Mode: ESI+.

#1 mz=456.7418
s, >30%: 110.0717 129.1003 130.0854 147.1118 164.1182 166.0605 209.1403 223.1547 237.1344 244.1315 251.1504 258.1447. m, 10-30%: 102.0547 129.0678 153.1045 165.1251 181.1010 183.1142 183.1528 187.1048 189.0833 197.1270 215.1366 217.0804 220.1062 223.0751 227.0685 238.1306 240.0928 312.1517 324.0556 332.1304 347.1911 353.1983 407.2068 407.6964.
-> By mass alone: 147.1118 C6H15N2O2+, 102.0547 C4H8NO2+. It comes off at 1.0 min.

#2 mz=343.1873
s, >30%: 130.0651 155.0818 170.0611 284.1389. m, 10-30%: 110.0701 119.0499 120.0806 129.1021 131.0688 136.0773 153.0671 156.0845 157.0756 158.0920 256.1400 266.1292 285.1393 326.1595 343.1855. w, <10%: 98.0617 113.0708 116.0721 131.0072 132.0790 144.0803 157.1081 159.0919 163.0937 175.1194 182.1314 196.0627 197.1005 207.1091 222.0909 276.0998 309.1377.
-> Ion C17H23N6O2+, likely [M+H]+ of C17H22N6O2; structure open. This scan alone may not settle the call. It comes off at 1.0 min.
Possible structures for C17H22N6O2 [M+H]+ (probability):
- NC(N)=NCCCC1NC(=O)C(Cc2c[nH]c3ccccc23)NC1=O (0.45)
- not listed (0.55)
Assigned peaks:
- 110.0701 C5H8N3+
- 113.0708 C5H9N2O+
- 119.0499 C8H7O+
- 120.0806 C8H10N+
- 130.0651 C9H8N+
- 144.0803 C10H10N+
- 153.0671 C7H9N2O2+
- 155.0818 C7H11N2O2+
- 157.0756 C10H9N2+
- 157.1081 C6H13N4O+
- 158.0920 C6H12N3O2+
- 159.0919 C10H11N2+
- 170.0611 C11H8NO+
- 175.1194 C6H15N4O2+
- 196.0627 C10H6N5+
- 266.1292 C16H16N3O+ loss of CH7N3O
- 284.1389 C16H18N3O2+ loss of CH5N3
- 326.1595 C17H20N5O2+ loss of NH3
- 343.1855 C17H23N6O2+ (precursor)

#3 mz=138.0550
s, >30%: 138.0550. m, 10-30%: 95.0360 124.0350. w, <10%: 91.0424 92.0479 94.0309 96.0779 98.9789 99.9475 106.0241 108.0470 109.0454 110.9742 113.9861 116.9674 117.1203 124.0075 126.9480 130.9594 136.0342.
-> Ion formula C7H8NO2+; adduct and structure open. This scan alone may not settle the call. It comes off at 1.1 min.

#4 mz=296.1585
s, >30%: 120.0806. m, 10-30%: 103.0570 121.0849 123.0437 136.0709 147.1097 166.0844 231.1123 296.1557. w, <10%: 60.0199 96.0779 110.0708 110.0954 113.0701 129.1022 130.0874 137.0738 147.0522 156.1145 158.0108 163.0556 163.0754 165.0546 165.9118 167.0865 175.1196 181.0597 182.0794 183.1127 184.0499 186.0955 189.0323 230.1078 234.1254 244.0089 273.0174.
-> By mass alone: 130.0874 C6H12NO2+, 120.0806 C8H10N+. It comes off at 1.1 min.

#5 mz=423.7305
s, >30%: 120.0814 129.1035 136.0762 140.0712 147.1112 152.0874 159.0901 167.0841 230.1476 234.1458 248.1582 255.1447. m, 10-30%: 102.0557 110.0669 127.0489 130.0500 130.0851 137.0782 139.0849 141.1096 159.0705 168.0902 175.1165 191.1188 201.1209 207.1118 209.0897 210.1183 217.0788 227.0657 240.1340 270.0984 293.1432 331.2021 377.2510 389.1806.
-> By mass alone: 130.0500 C5H8NO3+, 120.0814 C8H10N+, 102.0557 C4H8NO2+. It comes off at 1.2 min.

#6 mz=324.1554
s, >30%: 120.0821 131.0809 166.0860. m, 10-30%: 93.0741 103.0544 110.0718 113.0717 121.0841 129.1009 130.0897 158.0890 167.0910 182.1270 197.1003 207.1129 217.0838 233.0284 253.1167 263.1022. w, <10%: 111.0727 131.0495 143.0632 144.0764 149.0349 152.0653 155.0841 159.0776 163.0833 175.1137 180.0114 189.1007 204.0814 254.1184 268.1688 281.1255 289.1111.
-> Ion C15H22N3O5+, likely [M+H]+ of C15H21N3O5; structure open. It comes off at 1.3 min.
Possible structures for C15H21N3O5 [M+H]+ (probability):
- Ala-Ser-Phe, CC(N)C(=O)NC(CO)C(=O)NC(Cc1ccccc1)C(=O)O (0.34)
- Ser-Ala-Phe, CC(NC(=O)C(N)CO)C(=O)NC(Cc1ccccc1)C(=O)O (0.21)
- Gly-Thr-Phe, CC(O)C(NC(=O)CN)C(=O)NC(Cc1ccccc1)C(=O)O (0.08)
- Thr-Gly-Phe, CC(O)C(N)C(=O)NCC(=O)NC(Cc1ccccc1)C(=O)O (0.05)
- not listed (0.32)
Assigned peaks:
- 103.0544 C8H7+
- 110.0718 C5H8N3+
- 113.0717 C5H9N2O+
- 120.0821 C8H10N+
- 131.0495 C9H7O+
- 131.0809 C5H11N2O2+
- 144.0764 C5H10N3O2+
- 149.0349 C7H5N2O2+
- 152.0653 C3H10N3O4+
- 159.0776 C6H11N2O3+
- 166.0860 C9H12NO2+
- 189.1007 C11H13N2O+
- 207.1129 C11H15N2O2+
- 253.1167 C12H17N2O4+ loss of C3H5NO
- 263.1022 C13H15N2O4+ loss of C2H7NO

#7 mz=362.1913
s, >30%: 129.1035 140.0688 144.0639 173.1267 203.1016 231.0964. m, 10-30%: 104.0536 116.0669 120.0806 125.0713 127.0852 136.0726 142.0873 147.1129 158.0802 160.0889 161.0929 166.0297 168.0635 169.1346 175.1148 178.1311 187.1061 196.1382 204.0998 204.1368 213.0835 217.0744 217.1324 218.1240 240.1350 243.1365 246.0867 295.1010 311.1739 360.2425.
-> Ion C15H28N3O7+, likely [M+H]+ of C15H27N3O7; structure open. This scan alone may not settle the call. It comes off at 1.3 min.
Possible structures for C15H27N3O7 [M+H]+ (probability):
- Thr-Glu-Leu, CC(C)CC(NC(=O)C(CCC(=O)O)NC(=O)C(N)C(C)O)C(=O)O (0.13)
- Thr-Glu-Ile, CCC(C)C(NC(=O)C(CCC(=O)O)NC(=O)C(N)C(C)O)C(=O)O (0.12)
- not listed (0.75)
Assigned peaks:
- 120.0806 C8H10N+
- 125.0713 C6H9N2O+
- 136.0726 C3H10N3O3+
- 142.0873 C7H12NO2+
- 147.1129 C6H15N2O2+
- 158.0802 C7H12NO3+
- 161.0929 C6H13N2O3+
- 169.1346 C9H17N2O+
- 187.1061 C8H15N2O3+
- 203.1016 C8H15N2O4+
- 204.1368 C13H18NO+
- 217.1324 C13H17N2O+
- 231.0964 C9H15N2O5+
- 240.1350 C11H18N3O3+
- 246.0867 C12H12N3O3+

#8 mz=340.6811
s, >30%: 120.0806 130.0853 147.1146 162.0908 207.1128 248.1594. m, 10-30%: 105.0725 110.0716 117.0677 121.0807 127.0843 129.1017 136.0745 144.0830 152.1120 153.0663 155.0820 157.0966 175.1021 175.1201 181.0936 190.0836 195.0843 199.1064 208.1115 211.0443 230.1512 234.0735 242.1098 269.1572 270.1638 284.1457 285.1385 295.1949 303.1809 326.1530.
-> By mass alone: 120.0806 C8H10N+. It comes off at 1.3 min.

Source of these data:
Acquired on: maXis
Study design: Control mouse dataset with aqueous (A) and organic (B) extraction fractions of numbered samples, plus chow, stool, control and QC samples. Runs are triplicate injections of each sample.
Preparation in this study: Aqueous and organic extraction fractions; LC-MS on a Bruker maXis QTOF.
Run type: pooled QC
Data set: Mouse dataset
Keywords: Mouse
